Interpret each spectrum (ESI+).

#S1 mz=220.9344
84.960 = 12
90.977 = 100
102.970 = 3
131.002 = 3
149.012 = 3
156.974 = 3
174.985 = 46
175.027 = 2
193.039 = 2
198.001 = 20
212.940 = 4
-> Likely inorganic or metal-containing ion. Estimated probability 0.80. tR 0.2 min.

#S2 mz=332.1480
84.960 = 3
105.033 = 8 = C7H5O+
135.003 = 30
149.060 = 100 = C9H9O2+
150.063 = 3
232.928 = 2
236.967 = 2
264.959 = 2
320.890 = 2
-> Tentatively Diethylene glycol dibenzoate, O=C(OCCOCCOC(=O)c1ccccc1)c1ccccc1 (C18H18O5, [M+NH4]+). A better scan would help confirm this. Estimated probability 0.64. tR 0.2 min.
Chance of each structure for C18H18O5 [M+NH4]+: Diethylene glycol dibenzoate, O=C(OCCOCCOC(=O)c1ccccc1)c1ccccc1, p=64%; none of these, p=36%

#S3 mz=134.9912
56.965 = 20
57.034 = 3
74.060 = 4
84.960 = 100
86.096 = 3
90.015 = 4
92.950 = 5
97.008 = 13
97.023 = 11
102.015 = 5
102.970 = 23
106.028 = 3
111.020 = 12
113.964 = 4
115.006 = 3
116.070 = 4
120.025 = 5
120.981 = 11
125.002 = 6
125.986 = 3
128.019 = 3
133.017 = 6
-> Likely inorganic or metal-containing ion. A better scan would help confirm this. Estimated probability 0.78. tR 0.2 min.

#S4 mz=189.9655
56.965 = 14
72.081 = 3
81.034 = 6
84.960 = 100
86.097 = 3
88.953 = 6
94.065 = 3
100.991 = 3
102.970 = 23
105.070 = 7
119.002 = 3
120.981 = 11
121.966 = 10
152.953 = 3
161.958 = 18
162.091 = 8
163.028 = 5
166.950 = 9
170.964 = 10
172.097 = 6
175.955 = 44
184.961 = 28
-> Likely inorganic or metal-containing ion. Estimated probability 0.80. tR 0.2 min.

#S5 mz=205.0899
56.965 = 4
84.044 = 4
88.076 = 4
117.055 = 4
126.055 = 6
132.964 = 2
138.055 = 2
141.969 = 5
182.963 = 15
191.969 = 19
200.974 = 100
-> Best ion formula, uncertain: C8H14NO5+. What was isolated is the M+1 isotope of that ion. tR 0.2 min.

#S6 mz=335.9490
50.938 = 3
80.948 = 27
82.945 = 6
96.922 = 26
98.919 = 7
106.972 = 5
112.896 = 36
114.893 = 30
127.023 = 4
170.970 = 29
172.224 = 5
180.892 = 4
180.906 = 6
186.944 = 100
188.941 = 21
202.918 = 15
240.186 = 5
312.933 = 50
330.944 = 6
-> Likely inorganic or metal-containing ion. Estimated probability 0.80. tR 0.2 min.

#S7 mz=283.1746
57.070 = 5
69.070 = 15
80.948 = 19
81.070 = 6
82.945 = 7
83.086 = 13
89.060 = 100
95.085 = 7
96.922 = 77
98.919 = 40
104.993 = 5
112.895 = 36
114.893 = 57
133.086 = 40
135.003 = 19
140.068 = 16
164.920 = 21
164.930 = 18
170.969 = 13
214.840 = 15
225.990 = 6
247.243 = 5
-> The ion is C12H27O7+. A better scan would help confirm this. Much of the strong signal is not assigned to this ion. tR 0.2 min.

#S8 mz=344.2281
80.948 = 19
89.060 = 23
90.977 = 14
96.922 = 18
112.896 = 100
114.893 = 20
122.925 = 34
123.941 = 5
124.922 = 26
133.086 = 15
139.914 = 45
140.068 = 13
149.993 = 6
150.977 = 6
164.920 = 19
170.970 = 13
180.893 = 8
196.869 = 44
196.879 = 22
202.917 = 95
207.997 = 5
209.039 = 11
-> Best ion formula, uncertain: C14H34NO8+. A better scan would help confirm this. Much of the strong signal is not assigned to this ion. tR 0.3 min.

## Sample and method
Organism or sample type: Homo sapiens
Mass spectrometer: Q Exactive
Study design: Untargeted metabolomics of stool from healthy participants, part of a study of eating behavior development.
Sample: clinical group: healthy; material: stool; extract: ethanol-water (9:1); method: C18 RP-UHPLC, Q Exactive, positive mode
Data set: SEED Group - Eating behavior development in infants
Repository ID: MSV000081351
